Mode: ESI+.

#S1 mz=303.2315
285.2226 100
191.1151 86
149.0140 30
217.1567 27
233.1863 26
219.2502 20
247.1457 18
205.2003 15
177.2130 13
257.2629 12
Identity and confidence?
Likely formula C20H30O2 ([M+H]+, ion C20H31O2+). Some main peaks are unassigned, so the spectrum may be mixed. tR 24.8 min.

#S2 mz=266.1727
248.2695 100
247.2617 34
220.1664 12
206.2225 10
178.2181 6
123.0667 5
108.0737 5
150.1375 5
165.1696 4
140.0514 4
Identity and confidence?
Tentative composition C13H25NNaO3+. This ion alone may not settle the call. Some main peaks are unassigned, so the spectrum may be mixed. tR 28.8 min.

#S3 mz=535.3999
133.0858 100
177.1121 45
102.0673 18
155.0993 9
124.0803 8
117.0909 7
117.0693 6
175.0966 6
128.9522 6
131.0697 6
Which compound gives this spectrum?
Tentative formulas, best first: C32H55O6+ (56% of fragment height). The first would be C32H54O6 as [M+H]+. Assuming C32H55O6+: fragments: 175.0966 C8H15O4+, 131.0697 C6H11O3+, 117.0909 C6H13O2+, 117.0693 C9H9+. tR 24.2 min.

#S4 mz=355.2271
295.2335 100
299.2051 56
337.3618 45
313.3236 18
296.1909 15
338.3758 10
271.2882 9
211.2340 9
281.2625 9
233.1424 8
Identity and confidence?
Likely siloxane background ion. This scan alone may not settle the call. Confidence 0.93. tR 26.3 min.

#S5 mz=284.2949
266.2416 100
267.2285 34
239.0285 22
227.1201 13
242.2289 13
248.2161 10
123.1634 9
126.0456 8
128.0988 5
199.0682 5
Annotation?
Tentative composition C18H38NO+. tR 27.8 min.

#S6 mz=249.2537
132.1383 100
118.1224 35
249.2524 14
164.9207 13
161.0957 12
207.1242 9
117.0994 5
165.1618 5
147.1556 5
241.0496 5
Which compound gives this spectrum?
Small ions: 132.1383 C7H18NO+, 118.1224 C6H16NO+. tR 28.2 min.

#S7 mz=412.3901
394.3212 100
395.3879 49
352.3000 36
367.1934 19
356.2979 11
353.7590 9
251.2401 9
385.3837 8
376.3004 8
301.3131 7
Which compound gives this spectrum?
Tentative composition C24H50N3O2+. This scan alone may not settle the call. Some main peaks are unassigned, so the spectrum may be mixed. tR 24.2 min.

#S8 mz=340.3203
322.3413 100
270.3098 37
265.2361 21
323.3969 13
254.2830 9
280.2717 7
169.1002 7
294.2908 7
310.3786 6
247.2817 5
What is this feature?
Tentative composition C21H42NO2+. This scan alone may not settle the call. tR 27.6 min.

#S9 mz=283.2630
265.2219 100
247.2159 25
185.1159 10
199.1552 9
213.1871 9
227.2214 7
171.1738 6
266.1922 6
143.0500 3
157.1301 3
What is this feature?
Composition C18H35O2+; not identified further. This scan alone may not settle the call. Some main peaks are unassigned, so the spectrum may be mixed. tR 28.6 min.

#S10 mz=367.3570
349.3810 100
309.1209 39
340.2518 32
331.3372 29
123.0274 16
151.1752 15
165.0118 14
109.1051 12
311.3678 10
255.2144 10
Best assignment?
Tentative composition C24H47O2+. Some main peaks are unassigned, so the spectrum may be mixed. tR 29.1 min.

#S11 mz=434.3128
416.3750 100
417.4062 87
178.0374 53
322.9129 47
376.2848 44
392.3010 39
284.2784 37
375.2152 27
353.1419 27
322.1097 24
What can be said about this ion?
Not annotated. tR 25.9 min.

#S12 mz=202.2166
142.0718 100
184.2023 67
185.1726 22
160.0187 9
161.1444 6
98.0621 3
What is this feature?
Tentative composition C12H28NO+. Some main peaks are unassigned, so the spectrum may be mixed. tR 24.4 min.

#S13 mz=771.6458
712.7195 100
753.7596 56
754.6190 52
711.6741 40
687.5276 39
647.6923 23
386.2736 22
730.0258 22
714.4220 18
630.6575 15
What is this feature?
Tentative composition C44H87N2O8+. Some main peaks are unassigned, so the spectrum may be mixed. tR 28.9 min.

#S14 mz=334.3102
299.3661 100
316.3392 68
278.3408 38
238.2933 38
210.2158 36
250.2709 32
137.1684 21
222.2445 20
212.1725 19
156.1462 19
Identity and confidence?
Tentative composition C22H40NO+. Some main peaks are unassigned, so the spectrum may be mixed. tR 28.3 min.

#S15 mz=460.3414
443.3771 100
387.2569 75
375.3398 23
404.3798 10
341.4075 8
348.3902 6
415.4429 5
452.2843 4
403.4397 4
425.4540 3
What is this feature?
Composition C28H46NO4+; not identified further. This scan alone may not settle the call. Some main peaks are unassigned, so the spectrum may be mixed. tR 25.1 min.

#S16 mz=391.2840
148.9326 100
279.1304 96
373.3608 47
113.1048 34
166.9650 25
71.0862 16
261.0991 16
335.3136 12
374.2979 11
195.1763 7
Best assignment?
Tentative composition C24H39O4+. Some main peaks are unassigned, so the spectrum may be mixed. tR 26.6 min.

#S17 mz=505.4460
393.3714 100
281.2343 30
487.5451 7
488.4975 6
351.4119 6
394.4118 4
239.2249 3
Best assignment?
Tentative formulas, best first: C29H61O6+ (33% of fragment height). tR 28.9 min.

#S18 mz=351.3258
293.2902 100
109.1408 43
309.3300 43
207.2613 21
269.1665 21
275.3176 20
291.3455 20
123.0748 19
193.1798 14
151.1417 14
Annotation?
Composition C23H43O2+; not identified further. This scan alone may not settle the call. Some main peaks are unassigned, so the spectrum may be mixed. tR 26.2 min.

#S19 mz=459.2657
403.2031 100 C23H32O4P+ loss of C4H8
347.1404 15 C19H24O4P+
459.2657 14 precursor
What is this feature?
Tentative composition C27H40O4P+. Confidence 0.54. tR 27.1 min.

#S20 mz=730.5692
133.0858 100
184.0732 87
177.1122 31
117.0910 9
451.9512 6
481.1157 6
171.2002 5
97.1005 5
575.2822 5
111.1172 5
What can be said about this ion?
Small ions: 133.0858 C6H13O3+, 117.0910 C6H13O2+, 111.1172 C8H15+, 97.1005 C7H13+. tR 24.1 min.

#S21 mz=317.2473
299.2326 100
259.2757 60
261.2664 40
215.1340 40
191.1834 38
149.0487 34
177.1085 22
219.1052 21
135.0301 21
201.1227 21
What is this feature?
Tentative composition C21H33O2+. Some main peaks are unassigned, so the spectrum may be mixed. tR 26.1 min.

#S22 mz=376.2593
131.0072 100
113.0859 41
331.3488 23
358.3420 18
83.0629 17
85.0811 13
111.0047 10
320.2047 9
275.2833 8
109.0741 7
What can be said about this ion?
Composition C21H34N3O3+; not identified further. This scan alone may not settle the call. Some main peaks are unassigned, so the spectrum may be mixed. tR 24.0 min.

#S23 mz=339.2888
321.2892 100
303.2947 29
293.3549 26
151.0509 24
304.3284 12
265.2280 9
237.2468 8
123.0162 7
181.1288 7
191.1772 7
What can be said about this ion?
Composition C21H39O3+; not identified further. This scan alone may not settle the call. Some main peaks are unassigned, so the spectrum may be mixed. tR 23.7 min.

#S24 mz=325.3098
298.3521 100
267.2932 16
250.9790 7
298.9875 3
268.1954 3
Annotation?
Composition C21H41O2+; not identified further. This scan alone may not settle the call. Some main peaks are unassigned, so the spectrum may be mixed. tR 26.1 min.

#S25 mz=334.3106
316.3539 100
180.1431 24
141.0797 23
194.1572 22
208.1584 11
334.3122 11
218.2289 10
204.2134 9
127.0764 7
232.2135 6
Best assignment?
Composition C22H40NO+; not identified further. This scan alone may not settle the call. Some main peaks are unassigned, so the spectrum may be mixed. tR 25.6 min.

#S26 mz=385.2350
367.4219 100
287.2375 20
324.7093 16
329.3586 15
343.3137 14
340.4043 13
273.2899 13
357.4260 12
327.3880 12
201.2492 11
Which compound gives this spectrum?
Composition C22H34NaO4+; not identified further. This ion alone may not settle the call. tR 27.3 min.

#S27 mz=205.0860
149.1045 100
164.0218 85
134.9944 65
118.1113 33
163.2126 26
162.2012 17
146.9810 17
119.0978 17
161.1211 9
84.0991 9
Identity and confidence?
Likely inorganic or metal-containing ion. This scan alone may not settle the call. Confidence 0.78. tR 28.2 min.

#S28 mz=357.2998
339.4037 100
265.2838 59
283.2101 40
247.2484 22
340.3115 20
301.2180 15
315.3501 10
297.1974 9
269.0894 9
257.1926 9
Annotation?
Tentative composition C21H41O4+. Some main peaks are unassigned, so the spectrum may be mixed. tR 26.1 min.

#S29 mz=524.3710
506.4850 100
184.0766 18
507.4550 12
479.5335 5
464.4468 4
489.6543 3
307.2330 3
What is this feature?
Composition C26H55NO7P+; not identified further. This scan alone may not settle the call. Some main peaks are unassigned, so the spectrum may be mixed. tR 28.1 min.

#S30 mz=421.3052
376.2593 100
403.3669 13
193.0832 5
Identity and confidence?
Tentative formulas, best first: C24H41N2O4+ (56% of fragment height). tR 27.4 min.

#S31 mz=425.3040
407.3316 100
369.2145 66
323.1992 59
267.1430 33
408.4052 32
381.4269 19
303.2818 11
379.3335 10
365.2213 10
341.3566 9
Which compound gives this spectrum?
Tentative composition C28H41O3+. This scan alone may not settle the call. Some main peaks are unassigned, so the spectrum may be mixed. tR 28.4 min.

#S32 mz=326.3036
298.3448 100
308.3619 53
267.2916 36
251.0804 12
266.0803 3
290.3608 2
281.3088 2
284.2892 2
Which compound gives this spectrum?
Composition C20H40NO2+; not identified further. This scan alone may not settle the call. Some main peaks are unassigned, so the spectrum may be mixed. tR 24.3 min.

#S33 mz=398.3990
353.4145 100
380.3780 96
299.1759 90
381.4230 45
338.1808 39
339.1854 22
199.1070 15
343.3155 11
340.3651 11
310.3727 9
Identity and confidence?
Tentative composition C25H52NO2+. Some main peaks are unassigned, so the spectrum may be mixed. tR 24.4 min.

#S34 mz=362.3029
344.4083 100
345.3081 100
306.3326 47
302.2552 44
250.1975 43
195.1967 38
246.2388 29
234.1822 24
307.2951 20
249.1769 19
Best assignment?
Tentative composition C21H41NNaO2+. This ion alone may not settle the call. tR 27.1 min.

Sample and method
Organism or sample type: Homo sapiens
MS platform: LTQ Orbitrap Velos
Study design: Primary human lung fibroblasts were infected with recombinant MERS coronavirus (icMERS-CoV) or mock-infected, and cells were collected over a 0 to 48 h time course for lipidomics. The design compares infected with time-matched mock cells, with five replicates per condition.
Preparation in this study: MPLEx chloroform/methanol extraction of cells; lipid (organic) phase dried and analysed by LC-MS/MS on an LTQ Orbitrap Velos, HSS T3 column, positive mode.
Time: 0 h
Material: primary lung fibroblasts
Method: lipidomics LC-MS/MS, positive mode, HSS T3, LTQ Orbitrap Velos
Treatment: icMERS-CoV infection
Project: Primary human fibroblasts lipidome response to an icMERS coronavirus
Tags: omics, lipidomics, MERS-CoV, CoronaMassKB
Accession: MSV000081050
